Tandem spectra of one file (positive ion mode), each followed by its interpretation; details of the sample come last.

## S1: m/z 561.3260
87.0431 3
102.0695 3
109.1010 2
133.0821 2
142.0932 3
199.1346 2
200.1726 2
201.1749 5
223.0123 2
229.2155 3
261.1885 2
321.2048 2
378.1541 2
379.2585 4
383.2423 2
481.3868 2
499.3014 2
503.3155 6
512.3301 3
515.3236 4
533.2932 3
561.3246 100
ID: Ion formula C26H50NaO11+; adduct and structure open. This scan alone may not settle the call. Elutes at 344 s.

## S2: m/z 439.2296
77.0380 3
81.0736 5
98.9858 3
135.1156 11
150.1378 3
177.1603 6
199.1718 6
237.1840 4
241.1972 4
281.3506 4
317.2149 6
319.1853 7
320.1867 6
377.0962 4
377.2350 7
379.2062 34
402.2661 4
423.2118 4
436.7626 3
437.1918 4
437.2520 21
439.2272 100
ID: Ion formula probably C21H36NaO8+. This scan alone may not settle the call. Elutes at 344 s.

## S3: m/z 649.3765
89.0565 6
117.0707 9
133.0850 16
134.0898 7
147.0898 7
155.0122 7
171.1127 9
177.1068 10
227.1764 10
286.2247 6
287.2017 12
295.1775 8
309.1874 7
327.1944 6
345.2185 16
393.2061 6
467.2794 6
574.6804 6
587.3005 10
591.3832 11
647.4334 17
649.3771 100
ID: Ion formula probably C30H58NaO13+. This scan alone may not settle the call. Elutes at 344 s.

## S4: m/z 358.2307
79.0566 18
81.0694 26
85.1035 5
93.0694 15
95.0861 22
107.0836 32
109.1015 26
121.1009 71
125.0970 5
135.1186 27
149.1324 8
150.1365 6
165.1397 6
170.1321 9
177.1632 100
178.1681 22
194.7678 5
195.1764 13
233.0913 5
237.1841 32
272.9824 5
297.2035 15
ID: Fragments with one fitting formula: 149.1324 C11H17+, 121.1009 C9H13+, 109.1015 C8H13+, 95.0861 C7H11+, 93.0694 C7H9+, 81.0694 C6H9+. Formula: undetermined. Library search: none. Elutes at 346 s.

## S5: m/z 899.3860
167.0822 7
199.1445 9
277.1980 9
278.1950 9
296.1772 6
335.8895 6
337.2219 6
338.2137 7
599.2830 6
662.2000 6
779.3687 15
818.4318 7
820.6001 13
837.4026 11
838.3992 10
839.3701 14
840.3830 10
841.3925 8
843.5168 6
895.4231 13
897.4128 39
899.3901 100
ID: Ion formula probably C41H64NaO20+. This scan alone may not settle the call. Elutes at 346 s.

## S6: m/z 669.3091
89.0632 2
119.0871 2
133.0866 3
145.1009 3 C11H13+
185.0313 2
227.1792 14 C17H23+
228.1819 4
287.2039 3
309.1894 2 C14H29O7+
345.2101 5
359.2275 4
369.2058 2
429.2303 3 C18H37O11+
489.2433 7 C25H38NaO8+ (loss of C6H12O6)
490.2467 2
549.2695 8 C29H41O10+ (loss of C2H9NaO4)
589.3115 2
609.2896 18
610.2935 7
611.2916 2
667.3292 10
669.3089 100 C31H50NaO14+ precursor
ID: Ion formula probably C31H50NaO14+. Confidence 0.71. Elutes at 348 s.

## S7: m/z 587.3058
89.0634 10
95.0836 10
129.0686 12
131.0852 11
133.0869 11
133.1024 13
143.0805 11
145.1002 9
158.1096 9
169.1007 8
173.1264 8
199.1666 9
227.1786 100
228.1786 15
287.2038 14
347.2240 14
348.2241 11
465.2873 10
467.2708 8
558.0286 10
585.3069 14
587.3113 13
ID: Ion formula probably C29H47O12+. This scan alone may not settle the call. Elutes at 348 s.

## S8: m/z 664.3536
89.0621 10
119.0850 12 C9H11+
129.0703 16 C10H9+
133.0960 15
157.1025 12
171.1162 23 C13H15+
177.1157 10
227.1796 100 C17H23+
228.1843 18
287.2033 39
288.2016 10
327.1990 8 C14H31O8+
347.2277 24
359.2249 8
407.2481 10
489.2603 9
527.2792 12
549.2776 10 C25H43NO12+•
587.3013 61
588.3039 30
609.2902 26
664.3511 27 C31H54NO14+ precursor
ID: Ion formula probably C31H54NO14+. Another ion of the same compound would help confirm this. Confidence 0.73. Elutes at 348 s.

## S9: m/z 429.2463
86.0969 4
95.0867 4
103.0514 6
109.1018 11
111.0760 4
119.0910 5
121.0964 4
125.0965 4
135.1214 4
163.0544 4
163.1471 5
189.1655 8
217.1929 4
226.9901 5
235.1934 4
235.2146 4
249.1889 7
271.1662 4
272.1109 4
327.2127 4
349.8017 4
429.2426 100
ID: Fragments with one fitting formula: 163.1471 C12H19+, 125.0965 C8H13O+, 121.0964 C4H13N2O2+, 109.1018 C8H13+, 86.0969 C5H12N+. Commonly read as 86.0969 (leucine or isoleucine immonium), though other structures fit. Formula: undetermined. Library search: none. Elutes at 349 s.

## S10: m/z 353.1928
81.0721 1
83.0113 1
89.0619 1
95.0858 8 C7H11+
103.0896 1
109.1022 2
151.0930 1
151.1484 6 C11H19+
191.1795 1 C14H23+ (loss of C3H7NaO6)
195.1269 3
196.1274 1
206.1427 1
211.1659 1 C11H24NaO2+ (loss of C6H6O4)
233.1877 1 C14H26NaO+ (loss of C3H4O5)
271.1894 2 C15H27O4+ (loss of C2H3NaO2)
292.1956 1
293.1731 8
294.1844 1
295.2223 1
309.1243 1
351.2157 10
353.1938 100 C17H30NaO6+ precursor
ID: Ion formula C17H30NaO6+; adduct and structure open. This scan alone may not settle the call. Confidence 0.93. Elutes at 350 s.

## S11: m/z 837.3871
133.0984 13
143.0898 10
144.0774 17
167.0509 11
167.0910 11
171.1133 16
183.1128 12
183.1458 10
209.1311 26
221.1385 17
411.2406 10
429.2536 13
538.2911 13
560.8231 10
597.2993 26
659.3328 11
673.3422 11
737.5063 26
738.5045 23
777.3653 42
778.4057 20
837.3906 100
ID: Mass differences fit C2H4O2 to 777.3653. Formula: undetermined. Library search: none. Elutes at 350 s.

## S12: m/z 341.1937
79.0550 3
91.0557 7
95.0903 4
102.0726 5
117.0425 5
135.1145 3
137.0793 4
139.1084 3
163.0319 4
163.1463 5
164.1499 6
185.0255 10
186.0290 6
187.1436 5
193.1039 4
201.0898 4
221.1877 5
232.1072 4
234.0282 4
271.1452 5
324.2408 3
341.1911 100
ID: Fragments with one fitting formula: 79.0550 C6H7+. Formula: undetermined. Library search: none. Elutes at 351 s.

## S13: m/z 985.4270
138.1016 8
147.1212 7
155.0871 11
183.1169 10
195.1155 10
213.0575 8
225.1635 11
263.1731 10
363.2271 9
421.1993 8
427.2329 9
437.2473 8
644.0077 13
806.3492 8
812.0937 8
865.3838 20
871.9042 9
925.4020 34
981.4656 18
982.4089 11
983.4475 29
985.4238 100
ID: Mass differences fit C2H4O2 to 925.4020. Fragments with one fitting formula: 138.1016 C7H12N3+. Formula: undetermined. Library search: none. Elutes at 351 s.

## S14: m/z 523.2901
120.0890 6
133.0984 7
135.1180 7
203.1781 31 C15H23+
263.1982 5 C15H28NaO2+
264.2026 7
323.2162 7
324.2185 6
345.2007 21
383.2414 8
401.2291 6
403.2473 6 C24H35O5+ (loss of C2H9NaO4)
404.2525 6
405.2257 18
444.2631 9
461.2468 7
463.2701 22 C26H39O7+ (loss of H5NaO2)
465.2433 28 C23H38NaO8+ (loss of C3H6O)
466.2459 17
520.3190 6
521.2736 19
523.2872 100 C26H44NaO9+ precursor
ID: C26H44NaO9+; most likely C26H44O9 as [M+Na]+. No structure assigned. Confidence 0.81. Elutes at 351 s.

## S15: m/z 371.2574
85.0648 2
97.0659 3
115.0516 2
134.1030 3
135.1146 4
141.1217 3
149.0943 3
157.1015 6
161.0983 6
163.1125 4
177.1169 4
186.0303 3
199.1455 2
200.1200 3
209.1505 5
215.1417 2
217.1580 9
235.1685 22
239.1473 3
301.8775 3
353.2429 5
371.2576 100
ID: Ion formula C24H35O3+; adduct and structure open. Elutes at 353 s.

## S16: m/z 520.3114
119.0850 29 C9H11+
121.1008 36 C9H13+
133.1002 35
135.1175 21 C10H15+
147.1159 55 C11H15+
203.1784 100 C15H23+
263.1963 29
281.1928 13
323.2195 41 C19H31O4+ (loss of C6H15NO6)
324.2273 14 C19H32O4+•
343.2217 14
383.2450 89 C24H33NO3+•
384.2443 17
405.2257 13 C23H33O6+ (loss of C2H13NO4)
441.2885 33
442.2856 20
443.2670 89
444.2648 38
445.2771 17 C23H41O8+ (loss of C2H5NO2)
454.1794 14
461.2532 18
463.2641 20
ID: Ion formula C25H46NO10+; adduct and structure open. This scan alone may not settle the call. Confidence 0.94. Elutes at 353 s.

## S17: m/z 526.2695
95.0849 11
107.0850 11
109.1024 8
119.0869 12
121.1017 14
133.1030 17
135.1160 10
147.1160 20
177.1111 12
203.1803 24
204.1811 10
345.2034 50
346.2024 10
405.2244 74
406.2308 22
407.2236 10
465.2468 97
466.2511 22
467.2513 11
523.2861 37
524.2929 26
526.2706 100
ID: Fragments with one fitting formula: 147.1160 C11H15+, 135.1160 C10H15+, 121.1017 C9H13+, 107.0850 C8H11+, 95.0849 C7H11+. Formula: undetermined. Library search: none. Elutes at 353 s.

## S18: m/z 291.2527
84.0824 5
85.1012 20 C6H13+
86.1012 7
87.0442 5 C4H7O2+
89.0603 100
97.0679 6
99.1176 8 C7H15+ (loss of C9H20O4)
101.0246 4
131.0690 5 C6H11O3+ (loss of C10H24O)
133.0833 13
135.1028 5
151.0659 4
151.0970 95 C6H15O4+ (loss of C10H20)
152.1013 26
153.0647 5
171.1384 13
195.0203 7
220.1010 6
227.1971 3
263.1949 3
ID: C16H35O4+; most likely C16H34O4 as [M+H]+. No structure assigned. Likely class: Organooxygen compounds. This scan alone may not settle the call. Confidence 0.90. Elutes at 354 s.
Structure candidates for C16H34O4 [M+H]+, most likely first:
39% 2-[2-(2-decoxyethoxy)ethoxy]ethanol, CCCCCCCCCCOCCOCCOCCO
61% none of these

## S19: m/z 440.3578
85.1017 8 C6H13+
89.0602 24 C4H9O2+
107.0851 5 C8H11+
121.1010 4
133.0857 13
135.1135 3
177.1107 12
177.1644 25 C13H21+
178.1658 4
229.2117 12
239.1456 4
273.2393 4
283.1732 20 C12H27O7+ (loss of C10H23N)
319.1834 8
379.2070 21
379.3114 4
380.2077 5
423.3300 100 C22H47O7+ (loss of NH3)
424.3337 18
425.3362 6
438.2536 4
440.3608 28 C22H50NO7+ precursor
ID: [M+NH4]+ of C22H46O7; a weak lead is CCCCCCCCCCOCCOCCOCCOCCOCCOCCO or something close to it. Likely class: Organooxygen compounds. Confidence 0.60. Elutes at 358 s.
Structure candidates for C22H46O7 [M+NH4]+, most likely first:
60% CCCCCCCCCCOCCOCCOCCOCCOCCOCCO
5% CC(C)CCCCCCCOCCOCCOCCOCCOCCOCCO
3% CCCCCC(CCC)COCCOCCOCCOCCOCCOCCO
32% none of these

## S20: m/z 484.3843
83.0864 3
85.1043 7
86.0599 3
89.0612 48
107.0709 4
133.0864 27
141.1605 4
177.1131 18
178.1164 7
185.1884 4
221.1390 5 C10H21O5+
229.2145 13 C14H29O2+
273.2417 5
327.2001 12 C14H31O8+ (loss of C10H23N)
329.6976 3
379.3007 4
385.1748 5
445.3184 3
467.3586 100 C24H51O8+ (loss of NH3)
468.3621 20
469.3553 4
484.3822 50 C24H54NO8+ precursor
ID: C24H54NO8+; most likely C24H50O8 as [M+NH4]+. No structure assigned. This scan alone may not settle the call. Confidence 0.70. Elutes at 358 s.
Structure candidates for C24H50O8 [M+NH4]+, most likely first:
24% CCCCCCCCCCOCCOCCOCCOCCOCCOCCOCCO
76% none of these

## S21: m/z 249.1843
109.0964 5
124.0895 4
137.0598 4 C8H9O2+ (loss of C8H16)
147.0790 4
162.1063 6
193.1226 48 C12H17O2+ (loss of C4H8)
194.1285 3
233.1553 5
242.9548 4
249.1844 100 C16H25O2+ precursor
ID: [M+H]+ of C16H24O2; best candidate, uncertain: 3',5'-Bis(tert-butyl)-4'-hydroxyacetophenone, CC(=O)c1cc(C(C)(C)C)c(O)c(C(C)(C)C)c1. This scan alone may not settle the call. Confidence 0.62. Elutes at 359 s.
Structure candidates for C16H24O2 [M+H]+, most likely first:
62% 3',5'-Bis(tert-butyl)-4'-hydroxyacetophenone, CC(=O)c1cc(C(C)(C)C)c(O)c(C(C)(C)C)c1
38% none of these

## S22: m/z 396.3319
89.0600 18 C4H9O2+
99.0439 5 C5H7O2+
131.0915 7
133.0882 16
134.0860 10
160.1187 5
177.1125 9 C8H17O4+
177.1573 5
185.1889 5 C12H25O+
189.0553 6
195.0635 5
229.2101 11
230.2126 6
239.1436 8
245.1542 5
296.2939 5 C19H38NO+ (loss of CH8O5)
355.2332 6
373.1966 5
379.3061 100 C20H43O6+ (loss of NH3)
379.4222 5
380.3217 15
394.2022 5
ID: C20H46NO6+; most likely C20H42O6 as [M+NH4]+. No structure assigned. Likely class: Organooxygen compounds. This scan alone may not settle the call. Confidence 0.89. Elutes at 359 s.
Structure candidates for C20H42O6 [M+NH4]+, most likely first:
36% 2-[2-[2-[2-(2-decoxyethoxy)ethoxy]ethoxy]ethoxy]ethanol, CCCCCCCCCCOCCOCCOCCOCCOCCO
6% CCCCCCC(C)CCOCCOCCOCCOCCOCCO
5% CCC(C)CCCCCCOCCOCCOCCOCCOCCO
4% CC(C)CCCC(C)CCOCCOCCOCCOCCOCCO
49% none of these

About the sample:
Source: Homo sapiens
MS platform: maXis impact HD
Preparation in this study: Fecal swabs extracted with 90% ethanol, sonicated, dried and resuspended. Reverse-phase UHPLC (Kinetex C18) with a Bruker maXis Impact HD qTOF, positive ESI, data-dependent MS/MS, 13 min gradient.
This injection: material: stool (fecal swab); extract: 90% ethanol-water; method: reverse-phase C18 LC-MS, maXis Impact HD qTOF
Study: American Gut Phase 1 - Metabolomics
Keywords: human, stool, fecal, metabolome
MassIVE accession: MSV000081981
